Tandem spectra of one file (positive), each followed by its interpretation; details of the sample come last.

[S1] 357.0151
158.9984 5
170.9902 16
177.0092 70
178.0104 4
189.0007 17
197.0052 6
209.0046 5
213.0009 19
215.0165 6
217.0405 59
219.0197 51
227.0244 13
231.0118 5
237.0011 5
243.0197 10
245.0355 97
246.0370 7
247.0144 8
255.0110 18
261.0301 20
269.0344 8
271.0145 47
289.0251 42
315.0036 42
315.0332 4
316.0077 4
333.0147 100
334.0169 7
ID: Reads as metal adduct ion. CE 27.5.

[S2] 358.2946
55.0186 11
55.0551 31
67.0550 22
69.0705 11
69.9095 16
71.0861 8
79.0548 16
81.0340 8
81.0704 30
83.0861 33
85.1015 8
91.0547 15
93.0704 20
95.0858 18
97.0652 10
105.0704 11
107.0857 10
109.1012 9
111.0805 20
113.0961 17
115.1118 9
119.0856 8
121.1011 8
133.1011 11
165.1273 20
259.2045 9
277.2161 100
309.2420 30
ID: Likely formula C20H36O4 ([M+NH4]+, ion C20H40NO4+). CE 27.5.
Candidates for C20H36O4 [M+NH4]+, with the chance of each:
0.10 dimethyl (E)-octadec-9-enedioate, COC(=O)CCCCCCCC=CCCCCCCCC(=O)OC
0.90 not listed

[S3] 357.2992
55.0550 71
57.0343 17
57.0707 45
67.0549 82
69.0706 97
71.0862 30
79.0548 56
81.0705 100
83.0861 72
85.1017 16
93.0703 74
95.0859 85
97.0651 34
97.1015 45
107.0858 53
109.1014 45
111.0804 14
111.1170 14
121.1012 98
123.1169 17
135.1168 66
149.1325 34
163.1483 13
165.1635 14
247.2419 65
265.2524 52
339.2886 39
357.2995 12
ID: Tentatively the lipid MG 18:1 (C21H40O4, [M+H]+). CE 27.5.

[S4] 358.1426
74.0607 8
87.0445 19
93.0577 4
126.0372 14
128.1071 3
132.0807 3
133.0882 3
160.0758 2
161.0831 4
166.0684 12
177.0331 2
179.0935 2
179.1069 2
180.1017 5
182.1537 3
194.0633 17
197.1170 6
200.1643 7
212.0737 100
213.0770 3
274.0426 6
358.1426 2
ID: Ranked ion formulas (unconfirmed): C15H24N3O5S+ (score 0.51, explains 83%). Top candidate: [M+H]+ of C15H23N3O5S. Small ions: 87.0445 C4H7O2+, 74.0607 C3H8NO+. CE 27.5.

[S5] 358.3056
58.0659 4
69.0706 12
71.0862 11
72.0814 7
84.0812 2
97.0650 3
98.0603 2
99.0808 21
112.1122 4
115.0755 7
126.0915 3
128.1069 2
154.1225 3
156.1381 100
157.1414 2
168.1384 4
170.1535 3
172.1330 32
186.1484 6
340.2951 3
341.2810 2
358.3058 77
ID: Likely formula C19H39N3O3 ([M+H]+, ion C19H40N3O3+). CE 27.5.

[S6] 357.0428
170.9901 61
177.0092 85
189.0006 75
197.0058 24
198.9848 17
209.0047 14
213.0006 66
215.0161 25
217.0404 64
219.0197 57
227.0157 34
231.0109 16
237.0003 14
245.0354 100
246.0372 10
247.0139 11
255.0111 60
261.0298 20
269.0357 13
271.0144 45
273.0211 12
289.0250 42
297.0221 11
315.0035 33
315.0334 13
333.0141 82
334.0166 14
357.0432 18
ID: Neutral losses: C2H2O to 315.0334, C2H4O2 to 297.0221. CE 27.5.

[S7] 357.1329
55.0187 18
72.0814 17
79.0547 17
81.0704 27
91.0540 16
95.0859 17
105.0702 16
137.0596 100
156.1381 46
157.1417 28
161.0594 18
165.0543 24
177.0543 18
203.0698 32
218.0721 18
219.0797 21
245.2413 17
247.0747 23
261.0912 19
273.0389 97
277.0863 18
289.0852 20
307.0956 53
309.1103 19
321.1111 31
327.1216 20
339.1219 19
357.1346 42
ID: Small ions: 156.1381 C9H18NO+, 105.0702 C8H9+, 95.0859 C7H11+, 91.0540 C7H7+, 81.0704 C6H9+, 79.0547 C6H7+. Often a marker: 91.0540 (benzyl or tropylium); isomers are possible. CE 27.5.

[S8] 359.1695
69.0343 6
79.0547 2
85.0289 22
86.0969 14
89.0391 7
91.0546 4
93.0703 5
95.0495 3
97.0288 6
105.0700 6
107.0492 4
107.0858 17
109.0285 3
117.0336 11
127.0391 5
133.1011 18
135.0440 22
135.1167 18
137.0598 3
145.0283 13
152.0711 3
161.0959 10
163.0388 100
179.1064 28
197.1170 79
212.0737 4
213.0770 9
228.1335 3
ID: Neutral losses: C6H10O5 to 197.1170, C6H12O6 to 179.1064. Small ions: 161.0959 C11H13O+, 135.1167 C10H15+, 133.1011 C10H13+, 107.0858 C8H11+, 97.0288 C5H5O2+, 89.0391 C7H5+, 86.0969 C5H12N+, 85.0289 C4H5O2+. CE 27.5.

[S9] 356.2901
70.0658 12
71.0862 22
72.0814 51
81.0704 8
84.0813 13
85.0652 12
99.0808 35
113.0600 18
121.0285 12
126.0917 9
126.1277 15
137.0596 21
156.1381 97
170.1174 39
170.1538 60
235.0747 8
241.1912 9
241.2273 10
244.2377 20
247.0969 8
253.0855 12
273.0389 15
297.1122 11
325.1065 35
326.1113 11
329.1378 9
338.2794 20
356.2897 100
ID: Ion formula probably C19H38N3O3+. CE 27.5.

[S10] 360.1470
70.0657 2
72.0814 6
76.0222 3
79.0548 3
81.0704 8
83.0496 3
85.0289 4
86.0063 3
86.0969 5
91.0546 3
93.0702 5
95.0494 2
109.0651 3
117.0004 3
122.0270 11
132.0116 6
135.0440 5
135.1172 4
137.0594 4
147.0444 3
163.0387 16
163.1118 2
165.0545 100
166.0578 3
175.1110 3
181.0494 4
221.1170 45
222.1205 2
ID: Ranked ion formulas (unconfirmed): C16H26NO6S+ (score 0.82, explains 89%). Small ions: 86.0969 C5H12N+, 81.0704 C6H9+. CE 27.5.

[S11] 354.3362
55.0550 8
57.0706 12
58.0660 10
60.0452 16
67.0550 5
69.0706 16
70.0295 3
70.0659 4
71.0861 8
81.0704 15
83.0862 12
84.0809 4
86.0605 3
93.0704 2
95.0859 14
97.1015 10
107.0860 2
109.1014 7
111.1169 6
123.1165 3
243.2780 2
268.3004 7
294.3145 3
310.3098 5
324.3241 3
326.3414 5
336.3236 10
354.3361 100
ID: Likely formula C22H43NO2 ([M+H]+, ion C22H44NO2+). CE 27.5.

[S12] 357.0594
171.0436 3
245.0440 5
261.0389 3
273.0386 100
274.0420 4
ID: Ranked ion formulas (unconfirmed): C10H17N2O10S+ (score 0.34, explains 91%); C12H14N4O7P+ (score 0.10, explains 91%). CE 27.5.

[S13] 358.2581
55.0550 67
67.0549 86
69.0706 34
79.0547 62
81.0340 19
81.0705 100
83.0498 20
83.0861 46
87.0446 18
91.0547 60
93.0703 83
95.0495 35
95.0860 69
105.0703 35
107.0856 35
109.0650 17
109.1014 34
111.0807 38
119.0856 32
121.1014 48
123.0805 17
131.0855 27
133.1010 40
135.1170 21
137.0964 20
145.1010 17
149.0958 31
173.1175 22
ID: Likely formula C19H32O5 ([M+NH4]+, ion C19H36NO5+). CE 27.5.

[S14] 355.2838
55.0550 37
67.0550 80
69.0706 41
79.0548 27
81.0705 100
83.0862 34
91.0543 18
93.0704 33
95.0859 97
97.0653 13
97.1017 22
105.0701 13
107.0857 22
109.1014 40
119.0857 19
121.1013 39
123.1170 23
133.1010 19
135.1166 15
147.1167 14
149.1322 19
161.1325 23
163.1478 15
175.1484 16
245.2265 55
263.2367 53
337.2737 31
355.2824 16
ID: Likely formula C21H38O4 ([M+H]+, ion C21H39O4+). CE 27.5.

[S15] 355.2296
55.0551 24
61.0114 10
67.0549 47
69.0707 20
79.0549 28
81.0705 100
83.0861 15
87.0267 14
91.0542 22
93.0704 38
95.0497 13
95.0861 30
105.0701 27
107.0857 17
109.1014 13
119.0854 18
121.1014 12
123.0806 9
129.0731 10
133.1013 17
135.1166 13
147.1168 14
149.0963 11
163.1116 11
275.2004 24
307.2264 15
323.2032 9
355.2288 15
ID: Neutral losses: CH4S to 307.2264. Small ions: 133.1013 C10H13+, 119.0854 C9H11+, 107.0857 C8H11+, 105.0701 C8H9+, 95.0861 C7H11+, 93.0704 C7H9+, 91.0542 C7H7+, 81.0705 C6H9+. Often a marker: 91.0542 (benzyl or tropylium); isomers are possible. CE 27.5.

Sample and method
Organism listed for the study: Bombax ceiba
MS platform: Q Exactive
Study: Reference metabolome of Bombax ceiba, several tissues, redundant spectra removed
